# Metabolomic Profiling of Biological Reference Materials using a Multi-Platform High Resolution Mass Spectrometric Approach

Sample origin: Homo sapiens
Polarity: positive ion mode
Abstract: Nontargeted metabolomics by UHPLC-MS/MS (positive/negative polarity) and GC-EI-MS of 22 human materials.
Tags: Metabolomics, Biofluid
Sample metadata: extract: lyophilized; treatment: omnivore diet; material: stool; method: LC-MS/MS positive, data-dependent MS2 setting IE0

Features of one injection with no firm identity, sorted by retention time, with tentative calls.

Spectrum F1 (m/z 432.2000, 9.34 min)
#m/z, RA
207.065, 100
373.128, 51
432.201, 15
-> Tentative composition C23H30NO7+.
Peak formulas, by exact mass: m/z 207.065 C11H11O4+; m/z 373.128 C20H21O7+ (C3H9N lost); m/z 432.201 C23H30NO7+ precursor

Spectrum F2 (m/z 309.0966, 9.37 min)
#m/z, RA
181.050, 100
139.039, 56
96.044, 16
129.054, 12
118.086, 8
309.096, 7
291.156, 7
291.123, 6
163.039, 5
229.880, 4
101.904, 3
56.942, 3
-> Tentative composition C15H17O7+.
Peak formulas, by exact mass: m/z 129.054 C6H9O3+; m/z 139.039 C7H7O3+; m/z 163.039 C9H7O3+; m/z 181.050 C9H9O4+; m/z 309.096 C15H17O7+ precursor

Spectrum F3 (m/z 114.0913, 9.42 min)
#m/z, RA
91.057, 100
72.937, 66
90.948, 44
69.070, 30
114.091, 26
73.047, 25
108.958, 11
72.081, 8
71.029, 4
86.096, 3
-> Ion formula C6H12NO+; adduct and structure open. A better scan would help confirm this. Some main peaks are unassigned, so the spectrum may be mixed.

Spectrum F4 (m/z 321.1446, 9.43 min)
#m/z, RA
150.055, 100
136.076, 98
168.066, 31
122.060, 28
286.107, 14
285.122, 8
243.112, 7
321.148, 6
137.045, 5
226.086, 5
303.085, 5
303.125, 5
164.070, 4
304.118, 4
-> Tentative composition C16H21N2O5+.
Peak formulas, by exact mass: m/z 122.060 C7H8NO+; m/z 136.076 C8H10NO+; m/z 150.055 C8H8NO2+; m/z 164.070 C9H10NO2+; m/z 168.066 C8H10NO3+; m/z 226.086 C14H12NO2+ (C2H9NO3 lost); m/z 243.112 C14H15N2O2+ (C2H6O3 lost); m/z 286.107 C16H16NO4+ (H2O + NH3 lost); m/z 321.148 C16H21N2O5+ precursor
Ranked candidates for C16H20N2O5 [M+H]+: CC1=C(O)C(=CO)C(CO)=CN1Cc1cnc(C)c(O)c1CO (0.07); Cc1ncc(Cc2nc(C)c(O)c(CO)c2CO)c(CO)c1O (0.04); Cc1ncc(CO)c(Cc2nc(C)c(O)c(CO)c2CO)c1O (0.04); CC1=C(O)C(=CO)C(CO)=CN1Cc1c(CO)cnc(C)c1O (0.03); none of these (0.82)

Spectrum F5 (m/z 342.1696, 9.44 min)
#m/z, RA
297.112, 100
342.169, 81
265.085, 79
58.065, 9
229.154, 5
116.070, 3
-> Likely formula C20H24NO4 ([M]+, ion C20H24NO4+).
Peak formulas, by exact mass: m/z 58.065 C3H8N+; m/z 265.085 C17H13O3+ (C3H11NO lost); m/z 297.112 C18H17O4+ (C2H7N lost); m/z 342.169 C20H24NO4+ precursor

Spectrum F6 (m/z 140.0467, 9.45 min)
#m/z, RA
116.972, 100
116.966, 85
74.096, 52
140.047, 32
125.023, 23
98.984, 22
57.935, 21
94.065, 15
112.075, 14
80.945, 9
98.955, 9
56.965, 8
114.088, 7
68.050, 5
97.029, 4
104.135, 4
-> Tentative composition C5H11KNO+. This ion alone may not settle the call. Some main peaks are unassigned, so the spectrum may be mixed.

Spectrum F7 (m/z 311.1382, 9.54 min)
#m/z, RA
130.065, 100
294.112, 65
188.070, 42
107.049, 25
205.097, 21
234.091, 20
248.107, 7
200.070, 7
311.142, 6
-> Tentatively O=C(O)C(Cc1c[nH]c2ccccc12)NCc1ccc(O)cc1 or a related isomer (C18H18N2O3, [M+H]+).
Peak formulas, by exact mass: m/z 107.049 C7H7O+; m/z 130.065 C9H8N+; m/z 188.070 C11H10NO2+; m/z 200.070 C12H10NO2+; m/z 205.097 C11H13N2O2+; m/z 234.091 C16H12NO+ (C2H7NO2 lost); m/z 248.107 C17H14NO+ (CH5NO2 lost); m/z 294.112 C18H16NO3+ (NH3 lost); m/z 311.142 C18H19N2O3+ precursor
Ranked candidates for C18H18N2O3 [M+H]+: O=C(O)C(Cc1c[nH]c2ccccc12)NCc1ccc(O)cc1 (0.31); none of these (0.69)

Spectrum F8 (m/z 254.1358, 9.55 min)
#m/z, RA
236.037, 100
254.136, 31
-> Ion formula C11H21NNaO4+; adduct and structure open. This ion alone may not settle the call.

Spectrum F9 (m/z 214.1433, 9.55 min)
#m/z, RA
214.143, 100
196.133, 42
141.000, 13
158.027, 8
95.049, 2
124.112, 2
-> Likely formula C11H19NO3 ([M+H]+, ion C11H20NO3+).
Peak formulas, by exact mass: m/z 95.049 C6H7O+; m/z 124.112 C8H14N+ (C3H6O3 lost); m/z 196.133 C11H18NO2+ (H2O lost); m/z 214.143 C11H20NO3+ precursor

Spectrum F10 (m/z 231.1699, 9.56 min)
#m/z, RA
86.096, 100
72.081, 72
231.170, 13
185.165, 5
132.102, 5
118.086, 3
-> Tentatively ValylIsoleucine, CCC(C)C(NC(=O)C(N)C(C)C)C(=O)O or a related isomer (C11H22N2O3, [M+H]+).
Peak formulas, by exact mass: m/z 72.081 C4H10N+; m/z 86.096 C5H12N+; m/z 132.102 C6H14NO2+ (C5H9NO lost); m/z 185.165 C10H21N2O+ (CH2O2 lost); m/z 231.170 C11H23N2O3+ precursor

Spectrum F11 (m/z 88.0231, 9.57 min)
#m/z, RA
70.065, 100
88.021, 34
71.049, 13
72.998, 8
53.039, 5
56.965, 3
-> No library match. No formula scored well.

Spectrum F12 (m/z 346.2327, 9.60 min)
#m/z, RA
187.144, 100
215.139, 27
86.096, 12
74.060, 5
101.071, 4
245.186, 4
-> Tentatively Thr-Ile-Leu, CCC(C)C(NC(=O)C(N)C(C)O)C(=O)NC(CC(C)C)C(=O)O or a related isomer (C16H31N3O5, [M+H]+).
Peak formulas, by exact mass: m/z 74.060 C3H8NO+; m/z 86.096 C5H12N+; m/z 101.071 C4H9N2O+; m/z 187.144 C9H19N2O2+; m/z 215.139 C10H19N2O3+; m/z 245.186 C12H25N2O3+
Ranked candidates for C16H31N3O5 [M+H]+: Thr-Ile-Leu, CCC(C)C(NC(=O)C(N)C(C)O)C(=O)NC(CC(C)C)C(=O)O (0.09); Thr-Ile-Ile, CCC(C)C(NC(=O)C(NC(=O)C(N)C(C)O)C(C)CC)C(=O)O (0.05); Thr-Leu-Leu, CC(C)CC(NC(=O)C(CC(C)C)NC(=O)C(N)C(C)O)C(=O)O (0.05); Thr-Leu-Ile, CCC(C)C(NC(=O)C(CC(C)C)NC(=O)C(N)C(C)O)C(=O)O (0.04); none of these (0.77)

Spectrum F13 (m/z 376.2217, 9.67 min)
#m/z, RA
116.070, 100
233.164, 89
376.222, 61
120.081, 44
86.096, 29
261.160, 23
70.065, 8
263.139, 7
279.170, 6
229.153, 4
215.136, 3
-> Tentatively Leu-Phe-Pro, CC(C)CC(N)C(=O)NC(Cc1ccccc1)C(=O)N1CCCC1C(=O)O or a related isomer (C20H29N3O4, [M+H]+).
Peak formulas, by exact mass: m/z 70.065 C4H8N+; m/z 86.096 C5H12N+; m/z 116.070 C5H10NO2+; m/z 120.081 C8H10N+; m/z 233.164 C14H21N2O+; m/z 261.160 C15H21N2O2+; m/z 263.139 C14H19N2O3+; m/z 279.170 C15H23N2O3+ (C5H7NO lost); m/z 376.222 C20H30N3O4+ precursor
Ranked candidates for C20H29N3O4 [M+H]+: Leu-Phe-Pro, CC(C)CC(N)C(=O)NC(Cc1ccccc1)C(=O)N1CCCC1C(=O)O (0.25); Ile-Phe-Pro, CCC(C)C(N)C(=O)NC(Cc1ccccc1)C(=O)N1CCCC1C(=O)O (0.09); Phe-Leu-Pro, CC(C)CC(NC(=O)C(N)Cc1ccccc1)C(=O)N1CCCC1C(=O)O (0.04); Phe-Ile-Pro, CCC(C)C(NC(=O)C(N)Cc1ccccc1)C(=O)N1CCCC1C(=O)O (0.04); none of these (0.58)

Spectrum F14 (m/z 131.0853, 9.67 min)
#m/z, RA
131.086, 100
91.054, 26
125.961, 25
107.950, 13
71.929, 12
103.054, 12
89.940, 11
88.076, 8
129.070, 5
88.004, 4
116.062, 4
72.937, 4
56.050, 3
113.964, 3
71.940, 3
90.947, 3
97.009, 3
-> Ion formula C10H11+; adduct and structure open.

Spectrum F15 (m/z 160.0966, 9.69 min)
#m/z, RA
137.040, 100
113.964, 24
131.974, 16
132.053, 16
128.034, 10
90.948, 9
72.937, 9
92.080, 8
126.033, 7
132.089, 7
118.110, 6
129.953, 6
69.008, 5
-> Tentative composition C7H14NO3+. Some main peaks are unassigned, so the spectrum may be mixed.

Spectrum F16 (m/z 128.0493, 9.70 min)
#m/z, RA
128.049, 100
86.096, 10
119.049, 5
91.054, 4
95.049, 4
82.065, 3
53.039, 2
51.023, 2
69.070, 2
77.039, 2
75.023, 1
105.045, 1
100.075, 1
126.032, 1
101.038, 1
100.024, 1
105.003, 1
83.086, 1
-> Tentative composition C9H6N+. This spectrum alone may not be enough to confirm it.

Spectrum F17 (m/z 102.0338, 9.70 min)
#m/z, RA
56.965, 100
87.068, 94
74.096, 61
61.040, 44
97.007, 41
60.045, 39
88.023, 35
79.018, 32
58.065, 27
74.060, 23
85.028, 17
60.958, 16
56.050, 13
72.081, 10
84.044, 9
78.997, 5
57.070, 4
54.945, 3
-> Tentative composition C7H4N+. This ion alone may not settle the call.

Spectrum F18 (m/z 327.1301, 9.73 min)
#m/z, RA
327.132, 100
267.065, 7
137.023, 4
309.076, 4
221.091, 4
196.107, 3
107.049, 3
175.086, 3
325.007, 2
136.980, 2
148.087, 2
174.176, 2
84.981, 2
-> Tentative composition C16H20N2NaO4+. This ion alone may not settle the call.

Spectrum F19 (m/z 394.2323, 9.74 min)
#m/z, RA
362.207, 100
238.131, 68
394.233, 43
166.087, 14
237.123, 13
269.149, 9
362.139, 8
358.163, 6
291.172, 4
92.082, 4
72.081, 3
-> Tentative composition C20H32N3O5+.
Peak formulas, by exact mass: m/z 166.087 C9H12NO2+; m/z 237.123 C12H17N2O3+; m/z 238.131 C12H18N2O3+•; m/z 269.149 C13H21N2O4+; m/z 362.207 C19H28N3O4+ (CH4O lost); m/z 394.233 C20H32N3O5+ precursor

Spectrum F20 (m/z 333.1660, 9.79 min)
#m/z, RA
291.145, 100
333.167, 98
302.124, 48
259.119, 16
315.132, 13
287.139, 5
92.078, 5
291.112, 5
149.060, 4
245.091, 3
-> Tentative composition C17H26NaO5+. This ion alone may not settle the call. Some main peaks are unassigned, so the spectrum may be mixed.

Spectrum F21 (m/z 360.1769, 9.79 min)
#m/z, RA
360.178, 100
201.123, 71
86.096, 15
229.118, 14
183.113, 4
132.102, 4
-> Tentative composition C18H27NNaO5+. This ion alone may not settle the call.

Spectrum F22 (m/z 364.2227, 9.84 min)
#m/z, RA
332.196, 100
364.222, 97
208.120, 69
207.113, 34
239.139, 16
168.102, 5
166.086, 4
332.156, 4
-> Likely formula C19H29N3O4 ([M+H]+, ion C19H30N3O4+).
Peak formulas, by exact mass: m/z 166.086 C9H12NO2+; m/z 168.102 C9H14NO2+; m/z 207.113 C11H15N2O2+; m/z 208.120 C11H16N2O2+•; m/z 239.139 C12H19N2O3+; m/z 332.196 C18H26N3O3+ (CH4O lost); m/z 364.222 C19H30N3O4+ precursor

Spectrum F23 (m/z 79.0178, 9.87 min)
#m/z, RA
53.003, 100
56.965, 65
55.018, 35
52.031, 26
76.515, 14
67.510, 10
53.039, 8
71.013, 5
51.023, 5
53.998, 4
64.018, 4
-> Ion formula C5H3O+; adduct and structure open. May be an in-source fragment.

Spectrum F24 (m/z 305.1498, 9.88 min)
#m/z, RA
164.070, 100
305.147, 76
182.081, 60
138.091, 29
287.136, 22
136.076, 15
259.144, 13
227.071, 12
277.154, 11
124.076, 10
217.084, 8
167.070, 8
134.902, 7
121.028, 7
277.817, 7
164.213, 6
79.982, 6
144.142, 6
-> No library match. Tentative formulas, best first: C16H21N2O4+ 0.75. Top candidate: [M+H]+ of C16H20N2O4. Under C16H21N2O4+: fragment formulas: 277.154 C15H21N2O3+, 259.144 C15H19N2O2+, 182.081 C9H12NO3+, 167.070 C9H11O3+, 164.070 C9H10NO2+, 138.091 C8H12NO+, 136.076 C8H10NO+, 124.076 C7H10NO+, 121.028 C7H5O2+. Neutral losses: CH2O2 to 259.144.

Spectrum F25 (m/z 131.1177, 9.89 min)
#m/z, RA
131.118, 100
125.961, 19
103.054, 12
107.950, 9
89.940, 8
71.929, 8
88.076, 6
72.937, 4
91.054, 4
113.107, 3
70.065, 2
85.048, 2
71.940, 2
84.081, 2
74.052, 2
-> Ion formula C6H15N2O+; adduct and structure open.
